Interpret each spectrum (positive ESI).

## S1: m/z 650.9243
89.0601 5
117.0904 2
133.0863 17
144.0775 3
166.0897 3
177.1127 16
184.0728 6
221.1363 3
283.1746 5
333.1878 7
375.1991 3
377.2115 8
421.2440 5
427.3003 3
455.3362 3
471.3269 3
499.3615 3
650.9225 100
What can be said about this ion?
Low-mass fragments fit 133.0863 C6H13O3+, 89.0601 C4H9O2+. No confident formula. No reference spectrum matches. It comes off at 451 s.

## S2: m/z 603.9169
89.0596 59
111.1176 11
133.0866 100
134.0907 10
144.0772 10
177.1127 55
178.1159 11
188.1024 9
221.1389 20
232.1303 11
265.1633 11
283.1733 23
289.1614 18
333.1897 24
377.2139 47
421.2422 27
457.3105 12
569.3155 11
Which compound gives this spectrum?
Low-mass fragments fit 133.0866 C6H13O3+, 111.1176 C8H15+, 89.0596 C4H9O2+. No confident formula. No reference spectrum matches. It comes off at 453 s.

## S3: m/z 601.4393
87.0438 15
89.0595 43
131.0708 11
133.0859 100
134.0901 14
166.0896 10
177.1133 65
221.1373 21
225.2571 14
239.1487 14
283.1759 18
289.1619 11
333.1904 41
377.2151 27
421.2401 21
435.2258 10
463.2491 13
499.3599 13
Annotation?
Low-mass fragments fit 131.0708 C6H11O3+, 89.0595 C4H9O2+, 87.0438 C4H7O2+. No confident formula. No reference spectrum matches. It comes off at 453 s.

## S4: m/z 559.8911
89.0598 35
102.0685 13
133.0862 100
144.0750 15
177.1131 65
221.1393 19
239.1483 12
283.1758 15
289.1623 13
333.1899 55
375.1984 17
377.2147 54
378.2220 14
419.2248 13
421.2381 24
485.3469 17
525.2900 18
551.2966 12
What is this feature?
Low-mass fragments fit 89.0598 C4H9O2+. No confident formula. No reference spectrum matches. It comes off at 455 s.

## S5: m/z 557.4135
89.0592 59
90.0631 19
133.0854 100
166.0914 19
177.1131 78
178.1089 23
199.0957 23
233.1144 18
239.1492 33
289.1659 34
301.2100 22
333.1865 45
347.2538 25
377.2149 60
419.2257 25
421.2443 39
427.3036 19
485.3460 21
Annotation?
Low-mass fragments fit 89.0592 C4H9O2+. No confident formula. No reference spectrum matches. It comes off at 456 s.

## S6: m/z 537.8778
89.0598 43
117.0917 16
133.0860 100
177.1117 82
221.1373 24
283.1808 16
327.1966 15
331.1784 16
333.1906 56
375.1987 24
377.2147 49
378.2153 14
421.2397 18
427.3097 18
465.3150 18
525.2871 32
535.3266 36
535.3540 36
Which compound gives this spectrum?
Low-mass fragments fit 117.0917 C6H13O2+, 89.0598 C4H9O2+. No confident formula. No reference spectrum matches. It comes off at 457 s.

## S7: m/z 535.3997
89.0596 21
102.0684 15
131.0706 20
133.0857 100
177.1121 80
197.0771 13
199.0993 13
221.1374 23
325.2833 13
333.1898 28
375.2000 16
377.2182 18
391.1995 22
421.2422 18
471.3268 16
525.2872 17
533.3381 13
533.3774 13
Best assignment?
Best ion formula, uncertain: C32H55O6+. A better scan would help confirm this. It comes off at 458 s.
Annotated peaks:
- 131.0706: C6H11O3+

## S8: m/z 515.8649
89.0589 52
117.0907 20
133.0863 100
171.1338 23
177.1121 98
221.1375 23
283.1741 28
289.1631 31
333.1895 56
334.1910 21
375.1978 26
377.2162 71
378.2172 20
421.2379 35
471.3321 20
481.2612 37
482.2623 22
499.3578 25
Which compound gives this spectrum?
Low-mass fragments fit 133.0863 C6H13O3+, 89.0589 C4H9O2+. No confident formula. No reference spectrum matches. It comes off at 458 s.

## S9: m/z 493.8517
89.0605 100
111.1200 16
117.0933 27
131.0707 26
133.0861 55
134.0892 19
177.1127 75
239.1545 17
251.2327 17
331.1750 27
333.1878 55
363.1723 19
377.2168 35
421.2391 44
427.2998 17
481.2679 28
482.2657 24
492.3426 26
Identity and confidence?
Low-mass fragments fit 131.0707 C6H11O3+, 89.0605 C4H9O2+. No confident formula. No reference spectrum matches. It comes off at 459 s.

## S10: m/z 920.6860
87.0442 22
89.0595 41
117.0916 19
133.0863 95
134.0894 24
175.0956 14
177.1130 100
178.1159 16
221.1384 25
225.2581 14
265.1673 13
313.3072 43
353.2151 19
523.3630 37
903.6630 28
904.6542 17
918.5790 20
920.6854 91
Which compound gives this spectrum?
Likely formula C46H94O16 ([M+NH4]+, ion C46H98NO16+). It comes off at 461 s.
Candidates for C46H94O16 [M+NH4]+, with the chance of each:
- CCCCCCCCCCCCCCCCOCCOCCOCCOCCOCCOCCOCCOCCOCCOCCOCCOCCOCCOCCOCCO, p=0.22
- not listed, p=0.78
Annotated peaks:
- 87.0442: C4H7O2+
- 89.0595: C4H9O2+
- 117.0916: C6H13O2+
- 133.0863: C6H13O3+
- 175.0956: C8H15O4+
- 177.1130: C8H17O4+
- 221.1384: C10H21O5+
- 225.2581: C16H33+
- 265.1673: C15H23NO3+•
- 353.2151: C16H33O8+
- 903.6630: C46H95O16+
- 904.6542: C45H94NO16+
- 920.6854: C46H98NO16+ (precursor)

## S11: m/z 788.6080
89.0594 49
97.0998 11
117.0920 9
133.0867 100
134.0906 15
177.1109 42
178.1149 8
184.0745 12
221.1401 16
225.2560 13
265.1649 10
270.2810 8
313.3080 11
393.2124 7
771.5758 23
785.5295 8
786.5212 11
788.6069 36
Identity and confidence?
[M+NH4]+ of C40H82O13; a weak lead is CCCCCCCCCCCCCCCCOCCOCCOCCOCCOCCOCCOCCOCCOCCOCCOCCOCCO or something close to it. A better scan would help confirm this. It comes off at 464 s.
Candidates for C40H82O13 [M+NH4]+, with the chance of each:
- CCCCCCCCCCCCCCCCOCCOCCOCCOCCOCCOCCOCCOCCOCCOCCOCCOCCO, p=0.31
- CCCCCCCCCCCCC(CC)COCCOCCOCCOCCOCCOCCOCCOCCOCCOCCOCCOCCO, p=0.03
- not listed, p=0.66
Annotated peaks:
- 89.0594: C4H9O2+
- 117.0920: C6H13O2+
- 133.0867: C6H13O3+
- 221.1401: C13H19NO2+•
- 265.1649: C12H25O6+
- 270.2810: C17H36NO+
- 393.2124: C18H33O9+
- 788.6069: C40H86NO13+ (precursor)

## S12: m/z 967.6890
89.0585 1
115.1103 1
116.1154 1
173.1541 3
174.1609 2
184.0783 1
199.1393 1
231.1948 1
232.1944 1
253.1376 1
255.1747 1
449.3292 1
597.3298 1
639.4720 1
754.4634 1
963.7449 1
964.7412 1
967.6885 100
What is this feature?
Low-mass fragments fit 174.1609 C8H20N3O+, 173.1541 C10H21O2+. No confident formula. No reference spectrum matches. It comes off at 469 s.

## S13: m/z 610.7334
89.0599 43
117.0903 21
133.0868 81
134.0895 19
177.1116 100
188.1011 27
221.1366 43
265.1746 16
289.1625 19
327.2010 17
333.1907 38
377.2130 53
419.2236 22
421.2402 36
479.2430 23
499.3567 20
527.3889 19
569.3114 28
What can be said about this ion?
Low-mass fragments fit 133.0868 C6H13O3+, 89.0599 C4H9O2+. No confident formula. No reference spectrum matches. It comes off at 473 s.

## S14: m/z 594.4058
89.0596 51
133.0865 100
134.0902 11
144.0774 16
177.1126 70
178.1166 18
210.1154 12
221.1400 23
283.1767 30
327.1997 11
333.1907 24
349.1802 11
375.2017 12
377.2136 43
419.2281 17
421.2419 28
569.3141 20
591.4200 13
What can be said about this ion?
Low-mass fragments fit 133.0865 C6H13O3+, 89.0596 C4H9O2+. No confident formula. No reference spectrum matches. It comes off at 473 s.

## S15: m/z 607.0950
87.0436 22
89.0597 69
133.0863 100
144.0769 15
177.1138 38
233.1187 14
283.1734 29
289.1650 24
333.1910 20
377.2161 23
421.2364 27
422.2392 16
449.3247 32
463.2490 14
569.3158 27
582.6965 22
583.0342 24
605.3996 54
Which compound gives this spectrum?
Low-mass fragments fit 133.0863 C6H13O3+, 89.0597 C4H9O2+, 87.0436 C4H7O2+. No confident formula. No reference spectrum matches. It comes off at 474 s.

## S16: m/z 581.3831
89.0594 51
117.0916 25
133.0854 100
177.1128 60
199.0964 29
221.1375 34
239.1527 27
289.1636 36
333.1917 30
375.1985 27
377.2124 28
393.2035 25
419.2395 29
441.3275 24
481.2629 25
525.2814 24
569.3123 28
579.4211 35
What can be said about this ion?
Low-mass fragments fit 117.0916 C6H13O2+, 89.0594 C4H9O2+. No confident formula. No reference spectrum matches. It comes off at 475 s.

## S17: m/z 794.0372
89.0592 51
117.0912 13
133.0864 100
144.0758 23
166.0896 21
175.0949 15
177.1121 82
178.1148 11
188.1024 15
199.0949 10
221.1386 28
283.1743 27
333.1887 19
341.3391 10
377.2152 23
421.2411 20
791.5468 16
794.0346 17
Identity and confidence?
Low-mass fragments fit 144.0758 C5H10N3O2+, 133.0864 C6H13O3+, 89.0592 C4H9O2+. No confident formula. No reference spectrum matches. It comes off at 478 s.

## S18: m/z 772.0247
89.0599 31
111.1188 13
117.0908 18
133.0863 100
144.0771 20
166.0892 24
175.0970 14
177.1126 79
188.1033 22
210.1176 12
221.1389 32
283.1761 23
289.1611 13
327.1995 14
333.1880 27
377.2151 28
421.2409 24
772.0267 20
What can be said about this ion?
Low-mass fragments fit 133.0863 C6H13O3+, 89.0599 C4H9O2+. No confident formula. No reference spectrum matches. It comes off at 480 s.

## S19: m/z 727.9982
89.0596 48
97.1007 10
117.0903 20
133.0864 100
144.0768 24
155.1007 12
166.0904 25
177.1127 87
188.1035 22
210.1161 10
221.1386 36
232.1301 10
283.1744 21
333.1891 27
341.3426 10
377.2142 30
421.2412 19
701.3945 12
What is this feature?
Low-mass fragments fit 133.0864 C6H13O3+, 97.1007 C7H13+, 89.0596 C4H9O2+. No confident formula. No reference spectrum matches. It comes off at 481 s.

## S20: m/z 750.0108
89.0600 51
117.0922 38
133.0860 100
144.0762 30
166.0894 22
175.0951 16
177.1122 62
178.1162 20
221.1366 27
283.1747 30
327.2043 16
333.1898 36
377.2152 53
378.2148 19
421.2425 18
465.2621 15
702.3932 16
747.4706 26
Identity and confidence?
Low-mass fragments fit 144.0762 C5H10N3O2+, 89.0600 C4H9O2+. No confident formula. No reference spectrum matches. It comes off at 482 s.

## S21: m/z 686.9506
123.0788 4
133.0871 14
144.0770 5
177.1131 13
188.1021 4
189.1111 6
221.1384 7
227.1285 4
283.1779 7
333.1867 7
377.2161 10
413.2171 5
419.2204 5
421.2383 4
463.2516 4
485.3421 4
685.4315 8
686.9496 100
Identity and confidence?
No confident formula. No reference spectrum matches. It comes off at 485 s.

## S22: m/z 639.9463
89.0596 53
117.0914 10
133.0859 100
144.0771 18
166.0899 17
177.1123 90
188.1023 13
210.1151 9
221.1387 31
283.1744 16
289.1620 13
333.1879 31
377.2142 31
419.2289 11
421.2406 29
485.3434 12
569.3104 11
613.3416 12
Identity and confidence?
Low-mass fragments fit 117.0914 C6H13O2+, 89.0596 C4H9O2+. No confident formula. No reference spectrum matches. It comes off at 486 s.

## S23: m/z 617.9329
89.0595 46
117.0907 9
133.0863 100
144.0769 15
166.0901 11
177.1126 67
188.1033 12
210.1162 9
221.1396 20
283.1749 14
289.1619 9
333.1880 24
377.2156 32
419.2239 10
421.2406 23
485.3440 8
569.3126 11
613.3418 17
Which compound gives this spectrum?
Low-mass fragments fit 133.0863 C6H13O3+, 89.0595 C4H9O2+. No confident formula. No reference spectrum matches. It comes off at 487 s.

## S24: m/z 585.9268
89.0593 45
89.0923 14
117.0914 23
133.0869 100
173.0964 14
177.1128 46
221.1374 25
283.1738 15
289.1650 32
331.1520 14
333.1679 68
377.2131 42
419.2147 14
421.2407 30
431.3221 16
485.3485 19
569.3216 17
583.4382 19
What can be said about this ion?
Low-mass fragments fit 133.0869 C6H13O3+, 117.0914 C6H13O2+, 89.0593 C4H9O2+. No confident formula. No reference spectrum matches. It comes off at 487 s.

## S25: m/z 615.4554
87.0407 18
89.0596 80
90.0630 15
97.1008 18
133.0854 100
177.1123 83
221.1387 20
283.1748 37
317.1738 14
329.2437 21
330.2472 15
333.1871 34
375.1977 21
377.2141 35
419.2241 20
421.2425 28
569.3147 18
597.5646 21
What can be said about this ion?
Low-mass fragments fit 97.1008 C7H13+, 89.0596 C4H9O2+. No confident formula. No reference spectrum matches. It comes off at 488 s.

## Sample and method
Sample origin: Homo sapiens
MS platform: maXis
Extract: methanol 100%
Method: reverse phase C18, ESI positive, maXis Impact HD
Material: face skin swab
Treatment: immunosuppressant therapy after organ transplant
Side: Left
Clinical group: transplant recipients, chronic illness
Time: lab visit
Study: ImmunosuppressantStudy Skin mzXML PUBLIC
